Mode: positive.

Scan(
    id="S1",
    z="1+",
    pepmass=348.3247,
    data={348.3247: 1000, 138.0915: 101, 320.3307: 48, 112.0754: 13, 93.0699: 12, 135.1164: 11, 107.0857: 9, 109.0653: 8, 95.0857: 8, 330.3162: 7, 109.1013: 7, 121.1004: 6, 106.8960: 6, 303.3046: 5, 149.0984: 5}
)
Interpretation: Neutral losses: CO to 320.3307. Ranked ion formulas (unconfirmed): C23H42NO+ (score 0.88, explains 91%). If right, neutral C23H41NO, [M+H]+. Assuming C23H42NO+: fragment formulas: 330.3162 C23H40N+, 320.3307 C22H42N+, 303.3046 C22H39+, 138.0915 C8H12NO+, 135.1164 C10H15+, 121.1004 C9H13+, 112.0754 C6H10NO+, 109.1013 C8H13+, 109.0653 C7H9O+, 107.0857 C8H11+, 95.0857 C7H11+, 93.0699 C7H9+. Observed at 40.5 min.

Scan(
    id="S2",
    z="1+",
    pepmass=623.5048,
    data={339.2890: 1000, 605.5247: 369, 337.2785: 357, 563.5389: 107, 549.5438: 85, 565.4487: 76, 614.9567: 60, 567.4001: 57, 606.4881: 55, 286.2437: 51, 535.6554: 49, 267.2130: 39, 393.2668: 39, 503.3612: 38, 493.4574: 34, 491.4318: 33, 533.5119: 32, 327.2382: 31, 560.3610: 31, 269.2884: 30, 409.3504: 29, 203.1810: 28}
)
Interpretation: Tentative composition C41H67O4+. Observed at 42.0 min.
Fragment ions: 339.2890 = C21H39O3+

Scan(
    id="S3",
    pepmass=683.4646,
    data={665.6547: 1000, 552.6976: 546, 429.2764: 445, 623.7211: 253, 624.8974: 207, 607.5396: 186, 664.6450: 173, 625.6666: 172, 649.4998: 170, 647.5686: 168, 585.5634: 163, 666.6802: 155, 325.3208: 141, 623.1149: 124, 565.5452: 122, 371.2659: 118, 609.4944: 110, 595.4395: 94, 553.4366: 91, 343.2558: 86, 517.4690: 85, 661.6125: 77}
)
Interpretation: Ion formula C40H63N2O7+; adduct and structure open. This ion alone may not settle the call. Much of the strong signal is not assigned to this ion. Observed at 43.3 min.

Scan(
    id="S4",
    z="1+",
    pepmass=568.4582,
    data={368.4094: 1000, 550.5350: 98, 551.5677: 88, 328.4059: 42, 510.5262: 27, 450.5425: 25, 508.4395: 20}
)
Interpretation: Tentative composition C33H62NO6+. This scan alone may not settle the call. Observed at 42.8 min.

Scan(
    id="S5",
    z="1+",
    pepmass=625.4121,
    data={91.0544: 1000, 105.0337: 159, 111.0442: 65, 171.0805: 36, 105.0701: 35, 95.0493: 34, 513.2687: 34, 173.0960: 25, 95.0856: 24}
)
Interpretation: Small ions: 91.0544 C7H7+. Ranked ion formulas (unconfirmed): C38H57O7+ (score 0.29, explains 83%). Observed at 43.6 min.

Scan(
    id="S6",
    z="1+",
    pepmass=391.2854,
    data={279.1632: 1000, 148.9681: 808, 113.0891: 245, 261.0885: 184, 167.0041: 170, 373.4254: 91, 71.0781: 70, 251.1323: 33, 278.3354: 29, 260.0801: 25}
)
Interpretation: Tentative composition C24H39O4+. This scan alone may not settle the call. Much of the strong signal is not assigned to this ion. Observed at 43.6 min.

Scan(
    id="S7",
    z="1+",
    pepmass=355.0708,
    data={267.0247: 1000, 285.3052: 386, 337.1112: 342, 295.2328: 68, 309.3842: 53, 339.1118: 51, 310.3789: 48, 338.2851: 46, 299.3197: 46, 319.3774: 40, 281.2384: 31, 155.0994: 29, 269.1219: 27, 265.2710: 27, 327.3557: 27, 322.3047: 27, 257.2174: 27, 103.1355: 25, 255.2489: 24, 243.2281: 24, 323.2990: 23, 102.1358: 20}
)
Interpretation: Reads as siloxane background ion. This scan alone may not settle the call. Observed at 39.8 min.

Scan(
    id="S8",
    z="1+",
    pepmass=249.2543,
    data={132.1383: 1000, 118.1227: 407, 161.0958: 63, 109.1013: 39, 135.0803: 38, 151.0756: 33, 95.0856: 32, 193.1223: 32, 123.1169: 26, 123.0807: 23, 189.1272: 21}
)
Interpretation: Small ions: 132.1383 C7H18NO+, 118.1227 C6H16NO+. Observed at 43.5 min.

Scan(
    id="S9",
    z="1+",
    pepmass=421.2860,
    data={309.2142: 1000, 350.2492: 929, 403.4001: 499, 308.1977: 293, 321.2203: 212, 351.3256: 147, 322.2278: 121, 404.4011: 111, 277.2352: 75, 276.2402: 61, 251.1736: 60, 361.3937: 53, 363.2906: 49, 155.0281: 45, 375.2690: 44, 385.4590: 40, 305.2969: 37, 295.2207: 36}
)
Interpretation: Ion formula C27H37N2O2+; adduct and structure open. This scan alone may not settle the call. Observed at 40.0 min.

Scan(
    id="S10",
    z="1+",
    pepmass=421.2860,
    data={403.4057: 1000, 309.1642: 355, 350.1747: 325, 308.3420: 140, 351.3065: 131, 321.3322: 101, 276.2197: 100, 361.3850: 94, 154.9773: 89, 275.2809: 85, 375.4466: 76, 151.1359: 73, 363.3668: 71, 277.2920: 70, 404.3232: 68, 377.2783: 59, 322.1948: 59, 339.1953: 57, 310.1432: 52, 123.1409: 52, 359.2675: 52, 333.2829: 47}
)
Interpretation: Tentative composition C27H37N2O2+. Observed at 41.2 min.

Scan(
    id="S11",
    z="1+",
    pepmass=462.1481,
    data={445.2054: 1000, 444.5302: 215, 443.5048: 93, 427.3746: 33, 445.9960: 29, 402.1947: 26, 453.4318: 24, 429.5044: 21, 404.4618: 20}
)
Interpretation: Tentative composition C22H30ClNNaO4S+. This scan alone may not settle the call. Much of the strong signal is not assigned to this ion. Observed at 42.6 min.

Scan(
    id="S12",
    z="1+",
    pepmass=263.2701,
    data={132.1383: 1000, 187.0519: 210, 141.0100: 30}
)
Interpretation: Tentative composition C14H35N2O2+. This scan alone may not settle the call. Observed at 40.6 min.
Fragment ions: 132.1383 = C7H18NO+

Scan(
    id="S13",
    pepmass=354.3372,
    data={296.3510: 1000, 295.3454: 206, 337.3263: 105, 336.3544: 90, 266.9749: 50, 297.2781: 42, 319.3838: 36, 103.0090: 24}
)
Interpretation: Tentative composition C22H44NO2+. Much of the strong signal is not assigned to this ion. Observed at 42.2 min.

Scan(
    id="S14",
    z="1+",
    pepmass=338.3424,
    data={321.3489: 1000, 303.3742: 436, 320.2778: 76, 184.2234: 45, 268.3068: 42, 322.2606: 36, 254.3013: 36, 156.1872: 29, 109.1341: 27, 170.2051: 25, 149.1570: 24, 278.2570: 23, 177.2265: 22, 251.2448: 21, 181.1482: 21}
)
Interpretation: Ion formula C22H44NO+; adduct and structure open. This scan alone may not settle the call. Much of the strong signal is not assigned to this ion. Observed at 43.0 min.

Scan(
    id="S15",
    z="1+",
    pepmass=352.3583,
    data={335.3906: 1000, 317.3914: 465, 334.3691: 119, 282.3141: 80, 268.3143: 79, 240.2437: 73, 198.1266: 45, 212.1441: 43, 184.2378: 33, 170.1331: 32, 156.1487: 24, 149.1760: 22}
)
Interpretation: Ion formula C23H46NO+; adduct and structure open. This scan alone may not settle the call. Much of the strong signal is not assigned to this ion. Observed at 42.2 min.

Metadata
Species: Homo sapiens
MS platform: LTQ Orbitrap Velos
Material: primary lung fibroblasts
Treatment: icMERS-CoV infection
Time: 0 h
Method: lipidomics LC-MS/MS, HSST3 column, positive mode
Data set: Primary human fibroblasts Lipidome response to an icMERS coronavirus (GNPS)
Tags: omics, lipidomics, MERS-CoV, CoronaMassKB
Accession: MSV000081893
